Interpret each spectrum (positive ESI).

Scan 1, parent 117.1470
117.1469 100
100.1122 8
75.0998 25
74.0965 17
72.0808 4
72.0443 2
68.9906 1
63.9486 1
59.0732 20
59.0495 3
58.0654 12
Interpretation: Losses from the precursor: C3H6 to 75.0998. It comes off at 7.5 min.

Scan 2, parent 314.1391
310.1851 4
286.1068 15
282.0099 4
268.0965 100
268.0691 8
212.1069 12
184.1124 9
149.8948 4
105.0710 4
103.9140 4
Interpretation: [M+H]+ of C18H19NO4, probably Coumarin 314, CCOC(=O)c1cc2cc3c4c(c2oc1=O)CCCN4CCC3. It comes off at 6.6 min.
Fragment ions: 286.1068 C16H16NO4+; 268.0965 C16H14NO3+; 212.1069 C14H14NO+; 184.1124 C13H14N+
Structure candidates for C18H19NO4 [M+H]+, most likely first: Coumarin 314, CCOC(=O)c1cc2cc3c4c(c2oc1=O)CCCN4CCC3 (0.89); something else (0.11)

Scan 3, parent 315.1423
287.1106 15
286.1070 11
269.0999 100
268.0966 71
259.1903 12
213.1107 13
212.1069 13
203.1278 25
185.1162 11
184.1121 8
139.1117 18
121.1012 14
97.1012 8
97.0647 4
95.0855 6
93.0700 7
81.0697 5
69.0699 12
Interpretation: Composition C18H20NO4+; not identified further. The selected precursor is its M+1 isotope peak. It comes off at 6.5 min.

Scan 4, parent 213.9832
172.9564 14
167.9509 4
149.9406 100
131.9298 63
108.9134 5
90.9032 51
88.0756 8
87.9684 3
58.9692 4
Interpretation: Likely inorganic or metal-containing ion. It comes off at 6.9 min.

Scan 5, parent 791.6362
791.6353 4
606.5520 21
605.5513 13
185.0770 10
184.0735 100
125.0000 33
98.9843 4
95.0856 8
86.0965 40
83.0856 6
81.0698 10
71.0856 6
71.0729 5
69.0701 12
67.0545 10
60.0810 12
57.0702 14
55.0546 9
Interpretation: Composition C44H89NO8P+; not identified further. The selected precursor is its M+1 isotope peak. It comes off at 8.7 min.

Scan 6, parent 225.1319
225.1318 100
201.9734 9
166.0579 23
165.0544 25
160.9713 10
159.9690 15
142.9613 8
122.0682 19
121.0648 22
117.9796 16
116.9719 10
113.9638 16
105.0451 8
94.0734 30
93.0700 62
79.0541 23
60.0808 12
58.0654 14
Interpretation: Losses from the precursor: C3H9N to 166.0579. Fragments with one fitting formula: 121.0648 C8H9O+, 93.0700 C7H9+, 79.0541 C6H7+, 60.0808 C3H10N+, 58.0654 C3H8N+. It comes off at 7.7 min.

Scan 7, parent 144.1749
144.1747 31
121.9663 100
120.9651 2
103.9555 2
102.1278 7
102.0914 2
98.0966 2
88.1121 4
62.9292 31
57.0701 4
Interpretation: Ion formula probably C9H22N+. Some main peaks are unassigned, so the spectrum may be mixed. It comes off at 8.2 min.

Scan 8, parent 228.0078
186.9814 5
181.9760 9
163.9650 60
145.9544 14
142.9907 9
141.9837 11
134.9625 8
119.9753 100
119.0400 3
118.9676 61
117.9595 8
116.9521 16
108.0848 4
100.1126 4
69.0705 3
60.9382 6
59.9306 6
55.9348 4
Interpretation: Likely inorganic or metal-containing ion. It comes off at 7.3 min.

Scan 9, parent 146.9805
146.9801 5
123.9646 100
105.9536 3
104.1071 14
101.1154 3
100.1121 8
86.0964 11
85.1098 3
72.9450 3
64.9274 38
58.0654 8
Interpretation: Not annotated. It comes off at 7.9 min.

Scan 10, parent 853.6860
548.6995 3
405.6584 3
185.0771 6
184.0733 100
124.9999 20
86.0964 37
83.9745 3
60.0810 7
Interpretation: Fragments with one fitting formula: 86.0964 C5H12N+, 60.0810 C3H10N+. It comes off at 9.9 min.

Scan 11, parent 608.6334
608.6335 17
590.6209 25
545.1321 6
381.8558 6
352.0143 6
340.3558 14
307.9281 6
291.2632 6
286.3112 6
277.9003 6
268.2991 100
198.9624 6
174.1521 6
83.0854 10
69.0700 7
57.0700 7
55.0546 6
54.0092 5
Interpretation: Ion C40H82NO2+, likely [M+H]+ of C40H81NO2; structure open. It comes off at 9.6 min.
Fragment ions: 608.6335 C40H82NO2+ precursor; 286.3112 C18H40NO+; 268.2991 C18H38N+; 83.0854 C6H11+; 69.0700 C5H9+; 57.0700 C4H9+; 55.0546 C4H7+
Structure candidates for C40H81NO2 [M+H]+, most likely first: N-[(2S,3R)-3-hydroxyoctadecan-2-yl]docosanamide, CCCCCCCCCCCCCCCCCCCCCC(=O)NC(C)C(O)CCCCCCCCCCCCCCC (0.30); something else (0.70)

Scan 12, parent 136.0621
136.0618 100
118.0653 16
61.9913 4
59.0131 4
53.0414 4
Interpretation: Ion formula probably C5H6N5+. It comes off at 6.5 min.

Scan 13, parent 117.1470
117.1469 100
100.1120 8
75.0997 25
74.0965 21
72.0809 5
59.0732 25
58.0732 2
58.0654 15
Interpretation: Losses from the precursor: C3H6 to 75.0997. It comes off at 7.2 min.

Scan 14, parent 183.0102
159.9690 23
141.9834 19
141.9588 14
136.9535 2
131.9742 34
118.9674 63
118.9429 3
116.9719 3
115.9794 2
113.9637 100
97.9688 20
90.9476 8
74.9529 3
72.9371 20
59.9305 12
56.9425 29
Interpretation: Likely inorganic or metal-containing ion. It comes off at 7.8 min.

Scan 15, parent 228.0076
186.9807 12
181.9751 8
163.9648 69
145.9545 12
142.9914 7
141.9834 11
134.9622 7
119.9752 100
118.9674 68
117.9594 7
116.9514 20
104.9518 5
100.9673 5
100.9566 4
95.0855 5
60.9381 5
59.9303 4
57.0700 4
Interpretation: Likely inorganic or metal-containing ion. It comes off at 7.8 min.

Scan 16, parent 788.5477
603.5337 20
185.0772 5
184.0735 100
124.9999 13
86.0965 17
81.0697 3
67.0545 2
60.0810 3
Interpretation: Likely the lipid PS 36:2 (C42H78NO10P, [M+H]+). It comes off at 8.1 min.
Fragment ions: 603.5337 C39H71O4+; 184.0735 C5H15NO4P+; 124.9999 C2H6O4P+; 86.0965 C5H12N+

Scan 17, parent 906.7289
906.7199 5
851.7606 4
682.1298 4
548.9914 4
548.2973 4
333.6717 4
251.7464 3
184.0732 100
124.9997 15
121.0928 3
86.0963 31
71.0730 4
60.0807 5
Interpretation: Ion C54H101NO7P+, likely [M+H]+ of C54H100NO7P; structure open. It comes off at 9.1 min.
Fragment ions: 184.0732 C5H15NO4P+; 124.9997 C2H6O4P+; 86.0963 C5H12N+; 60.0807 C3H10N+

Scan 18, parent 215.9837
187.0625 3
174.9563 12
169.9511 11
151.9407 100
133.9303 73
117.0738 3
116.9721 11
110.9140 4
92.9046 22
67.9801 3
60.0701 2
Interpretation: Likely inorganic or metal-containing ion. It comes off at 7.4 min.

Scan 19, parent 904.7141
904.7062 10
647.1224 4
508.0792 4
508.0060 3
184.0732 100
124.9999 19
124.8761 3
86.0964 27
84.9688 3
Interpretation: Ion C54H99NO7P+, likely [M+H]+ of C54H98NO7P; structure open. It comes off at 9.5 min.
Fragment ions: 904.7062 C54H99NO7P+ precursor; 184.0732 C5H15NO4P+; 124.9999 C2H6O4P+; 86.0964 C5H12N+

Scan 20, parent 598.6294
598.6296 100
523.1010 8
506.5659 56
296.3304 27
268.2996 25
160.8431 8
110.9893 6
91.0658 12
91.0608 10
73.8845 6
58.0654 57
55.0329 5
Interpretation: Ion C42H80N+, likely [M]+ of C42H80N; structure open. Likely class: Benzene and substituted derivatives. It comes off at 8.8 min.
Fragment ions: 598.6296 C42H80N+ precursor; 506.5659 C35H72N+; 296.3304 C20H42N+; 268.2996 C18H38N+; 58.0654 C3H8N+
Structure candidates for C42H80N [M]+, most likely first: benzyl-di(heptadecyl)-methylazanium, CCCCCCCCCCCCCCCCC[N+](C)(CCCCCCCCCCCCCCCCC)Cc1ccccc1 (0.29); CCCCCCCCCCCCCCCCCC[N+](C)(CCCCCCCCCCCCCCCC)Cc1ccccc1 (in silico) (0.09); something else (0.62)

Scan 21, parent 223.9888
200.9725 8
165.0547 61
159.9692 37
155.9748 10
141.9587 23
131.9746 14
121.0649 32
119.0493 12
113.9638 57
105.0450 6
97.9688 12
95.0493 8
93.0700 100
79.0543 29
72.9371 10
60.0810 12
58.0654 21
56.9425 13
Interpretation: Likely inorganic or metal-containing ion. A better scan would help confirm this. It comes off at 7.0 min.

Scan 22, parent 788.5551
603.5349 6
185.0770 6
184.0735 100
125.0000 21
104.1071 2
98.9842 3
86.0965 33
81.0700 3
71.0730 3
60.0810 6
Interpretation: Ion formula probably C44H80NNaO7P+. Likely class: Glycerophospholipids. It comes off at 8.5 min.
Fragment ions: 603.5349 C39H71O4+; 86.0965 C5H12N+; 60.0810 C3H10N+

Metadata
Mass spectrometer: Q Exactive
This injection: run type: blank
Title: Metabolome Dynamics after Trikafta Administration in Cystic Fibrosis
